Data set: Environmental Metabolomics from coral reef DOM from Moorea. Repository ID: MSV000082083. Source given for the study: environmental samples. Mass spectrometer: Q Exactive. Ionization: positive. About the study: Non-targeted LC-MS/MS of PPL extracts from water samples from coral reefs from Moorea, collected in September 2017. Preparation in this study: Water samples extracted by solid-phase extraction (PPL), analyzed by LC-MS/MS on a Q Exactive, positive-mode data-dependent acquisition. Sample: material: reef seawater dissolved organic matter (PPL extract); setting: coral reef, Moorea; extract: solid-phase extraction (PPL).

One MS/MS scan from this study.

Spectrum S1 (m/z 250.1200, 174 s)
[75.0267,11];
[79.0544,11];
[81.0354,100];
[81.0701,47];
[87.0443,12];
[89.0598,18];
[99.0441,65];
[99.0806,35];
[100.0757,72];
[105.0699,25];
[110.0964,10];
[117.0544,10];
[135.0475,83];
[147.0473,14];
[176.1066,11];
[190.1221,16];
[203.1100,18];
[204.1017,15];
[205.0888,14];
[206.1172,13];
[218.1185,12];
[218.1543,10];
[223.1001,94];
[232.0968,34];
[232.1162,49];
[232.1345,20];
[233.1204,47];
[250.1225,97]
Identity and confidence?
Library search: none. No formula scored well. Small ions: 117.0544 C5H9O3+, 110.0964 C7H12N+, 105.0699 C8H9+, 100.0757 C5H10NO+, 99.0806 C6H11O+, 99.0441 C5H7O2+, 89.0598 C4H9O2+, 87.0443 C4H7O2+, 81.0701 C6H9+, 79.0544 C6H7+. Often a marker: 89.0598 (polyethylene glycol unit); isomers are possible.
